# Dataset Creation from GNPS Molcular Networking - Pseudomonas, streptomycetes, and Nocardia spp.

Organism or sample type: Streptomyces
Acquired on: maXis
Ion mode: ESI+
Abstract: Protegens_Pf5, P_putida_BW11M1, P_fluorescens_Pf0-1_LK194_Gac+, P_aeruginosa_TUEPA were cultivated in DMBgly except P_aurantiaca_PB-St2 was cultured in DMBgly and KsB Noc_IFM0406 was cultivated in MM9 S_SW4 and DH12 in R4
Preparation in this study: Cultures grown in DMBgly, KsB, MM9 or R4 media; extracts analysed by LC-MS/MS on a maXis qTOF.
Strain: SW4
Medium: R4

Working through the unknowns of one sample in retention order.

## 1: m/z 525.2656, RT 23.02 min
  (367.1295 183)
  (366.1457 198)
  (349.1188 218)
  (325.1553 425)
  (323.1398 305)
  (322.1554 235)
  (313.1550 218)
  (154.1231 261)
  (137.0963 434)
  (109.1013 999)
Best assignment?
Fragments with one fitting formula: 154.1231 C9H16NO+, 137.0963 C9H13O+, 109.1013 C8H13+.

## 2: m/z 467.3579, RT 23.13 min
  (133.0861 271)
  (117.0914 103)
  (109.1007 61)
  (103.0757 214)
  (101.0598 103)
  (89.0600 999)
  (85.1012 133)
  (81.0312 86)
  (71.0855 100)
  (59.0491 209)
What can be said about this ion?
C24H51O8+; most likely C24H50O8 as [M+H]+. No structure assigned. Confidence 0.75.
Candidates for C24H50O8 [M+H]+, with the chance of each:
CCCCCCCCCCOCCOCCOCCOCCOCCOCCOCCO: 38%
CCCCCCCCCCCOCC(O)COCCOCCOCCOCCOCCO: 9%
CCCCCCCCCCC(O)COCCOCCOCCOCCOCCOCCO: 4%
not listed: 49%
Fragment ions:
59.0491: C3H7O+
71.0855: C5H11+
85.1012: C6H13+
89.0600: C4H9O2+
101.0598: C5H9O2+
103.0757: C5H11O2+
109.1007: C8H13+
117.0914: C6H13O2+
133.0861: C6H13O3+

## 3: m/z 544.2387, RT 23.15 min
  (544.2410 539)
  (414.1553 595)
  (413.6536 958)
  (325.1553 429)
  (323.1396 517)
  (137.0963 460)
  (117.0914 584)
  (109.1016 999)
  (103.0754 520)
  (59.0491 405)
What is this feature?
Fragments with one fitting formula: 137.0963 C9H13O+, 117.0914 C6H13O2+, 109.1016 C8H13+, 103.0754 C5H11O2+, 59.0491 C3H7O+.

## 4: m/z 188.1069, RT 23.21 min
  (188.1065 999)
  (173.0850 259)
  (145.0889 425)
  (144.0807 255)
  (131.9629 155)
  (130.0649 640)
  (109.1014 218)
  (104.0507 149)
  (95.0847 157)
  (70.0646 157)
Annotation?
C12H14NO+; most likely C12H13NO as [M+H]+. No structure assigned. Confidence 0.81.
Fragment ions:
70.0646: C4H8N+ loss of C8H6O
95.0847: C7H11+ loss of C5H3NO
130.0649: C9H8N+ loss of C3H6O
144.0807: C10H10N+ loss of C2H4O
145.0889: C10H11N+•
188.1065: C12H14NO+ precursor

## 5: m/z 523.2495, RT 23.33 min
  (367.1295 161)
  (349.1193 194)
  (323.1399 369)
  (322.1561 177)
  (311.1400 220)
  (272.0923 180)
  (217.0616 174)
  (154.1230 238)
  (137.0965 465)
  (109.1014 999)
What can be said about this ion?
Fragments with one fitting formula: 154.1230 C9H16NO+, 137.0965 C9H13O+, 109.1014 C8H13+.

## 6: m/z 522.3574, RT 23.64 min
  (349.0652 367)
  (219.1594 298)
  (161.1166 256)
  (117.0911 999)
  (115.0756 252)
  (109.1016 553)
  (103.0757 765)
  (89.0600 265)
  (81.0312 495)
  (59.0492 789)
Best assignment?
Fragments with one fitting formula: 117.0911 C6H13O2+, 115.0756 C6H11O2+, 109.1016 C8H13+, 103.0757 C5H11O2+, 89.0600 C4H9O2+, 59.0492 C3H7O+. Often a marker: 89.0600 (polyethylene glycol unit); isomers are possible.

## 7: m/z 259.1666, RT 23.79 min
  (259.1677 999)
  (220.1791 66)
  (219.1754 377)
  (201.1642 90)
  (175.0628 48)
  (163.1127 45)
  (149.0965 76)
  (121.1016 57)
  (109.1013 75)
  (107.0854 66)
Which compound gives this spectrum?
Fragments with one fitting formula: 149.0965 C10H13O+, 121.1016 C9H13+, 109.1013 C8H13+, 107.0854 C8H11+. Tentative formulas, best first: C15H24NaO2+ (71% of fragment height).

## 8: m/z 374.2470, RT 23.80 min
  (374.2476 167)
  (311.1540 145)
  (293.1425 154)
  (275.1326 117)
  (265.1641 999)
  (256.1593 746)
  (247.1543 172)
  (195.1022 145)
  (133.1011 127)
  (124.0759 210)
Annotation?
Fragments with one fitting formula: 133.1011 C10H13+, 124.0759 C7H10NO+.

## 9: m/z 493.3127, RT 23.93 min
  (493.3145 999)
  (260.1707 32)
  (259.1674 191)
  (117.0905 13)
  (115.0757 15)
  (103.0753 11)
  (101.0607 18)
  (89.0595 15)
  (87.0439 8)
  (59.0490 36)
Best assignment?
Tentatively CC(C)(C)CC(C)(C)c1ccc(OCCOCCOCCOCCOCCOCCO)cc1 (C26H46O7, [M+Na]+). Another ion of the same compound would help confirm this. Confidence 0.51.
Fragment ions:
59.0490: C3H7O+
87.0439: C4H7O2+
101.0607: C5H9O2+
103.0753: C5H11O2+
115.0757: C6H11O2+
117.0905: C6H13O2+
259.1674: C15H24NaO2+
493.3145: C26H46NaO7+ precursor

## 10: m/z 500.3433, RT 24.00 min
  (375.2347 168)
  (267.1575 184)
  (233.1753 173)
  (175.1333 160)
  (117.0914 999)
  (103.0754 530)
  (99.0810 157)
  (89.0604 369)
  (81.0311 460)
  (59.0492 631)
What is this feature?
Fragments with one fitting formula: 117.0914 C6H13O2+, 103.0754 C5H11O2+, 99.0810 C6H11O+, 89.0604 C4H9O2+, 59.0492 C3H7O+. Often a marker: 89.0604 (polyethylene glycol unit); isomers are possible.

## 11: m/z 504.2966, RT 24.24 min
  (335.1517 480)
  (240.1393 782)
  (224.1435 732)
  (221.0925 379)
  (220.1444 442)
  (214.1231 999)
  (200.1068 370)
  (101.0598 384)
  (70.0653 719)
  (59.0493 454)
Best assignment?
Fragments with one fitting formula: 101.0598 C5H9O2+, 70.0653 C4H8N+, 59.0493 C3H7O+. Often a marker: 70.0653 (proline immonium); isomers are possible.

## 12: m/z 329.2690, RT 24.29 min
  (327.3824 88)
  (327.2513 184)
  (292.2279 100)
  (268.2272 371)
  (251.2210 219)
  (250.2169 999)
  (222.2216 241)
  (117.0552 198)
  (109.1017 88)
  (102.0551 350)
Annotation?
Ion formula probably C19H37O4+. This spectrum alone may not be enough to confirm it. Much of the strong signal is not assigned to this ion.

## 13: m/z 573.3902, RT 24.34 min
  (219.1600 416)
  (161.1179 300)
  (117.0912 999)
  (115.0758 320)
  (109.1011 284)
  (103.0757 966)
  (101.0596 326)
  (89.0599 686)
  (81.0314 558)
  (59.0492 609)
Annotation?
Fragments with one fitting formula: 161.1179 C8H17O3+, 117.0912 C6H13O2+, 115.0758 C6H11O2+, 109.1011 C8H13+, 103.0757 C5H11O2+, 101.0596 C5H9O2+, 89.0599 C4H9O2+, 59.0492 C3H7O+. Often a marker: 89.0599 (polyethylene glycol unit); isomers are possible.

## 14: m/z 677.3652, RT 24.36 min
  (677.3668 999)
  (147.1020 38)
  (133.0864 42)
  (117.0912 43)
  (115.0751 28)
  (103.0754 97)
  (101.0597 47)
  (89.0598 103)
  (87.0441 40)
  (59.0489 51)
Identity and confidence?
Fragments with one fitting formula: 147.1020 C7H15O3+, 133.0864 C6H13O3+, 117.0912 C6H13O2+, 115.0751 C6H11O2+, 103.0754 C5H11O2+, 101.0597 C5H9O2+, 89.0598 C4H9O2+, 87.0441 C4H7O2+, 59.0489 C3H7O+. Often a marker: 133.0864 (polyethylene glycol unit), 89.0598 (polyethylene glycol unit); isomers are possible. Tentative formulas, best first: C38H54NaO9+ (85% of fragment height).

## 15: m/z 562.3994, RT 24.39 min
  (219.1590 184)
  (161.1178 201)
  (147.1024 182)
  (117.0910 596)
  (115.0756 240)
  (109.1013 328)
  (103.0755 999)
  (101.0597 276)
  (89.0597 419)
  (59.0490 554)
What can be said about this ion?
Fragments with one fitting formula: 161.1178 C8H17O3+, 147.1024 C7H15O3+, 117.0910 C6H13O2+, 115.0756 C6H11O2+, 109.1013 C8H13+, 103.0755 C5H11O2+, 101.0597 C5H9O2+, 89.0597 C4H9O2+, 59.0490 C3H7O+. Often a marker: 89.0597 (polyethylene glycol unit); isomers are possible. Tentative formulas, best first: C35H52N3O3+ (88% of fragment height).
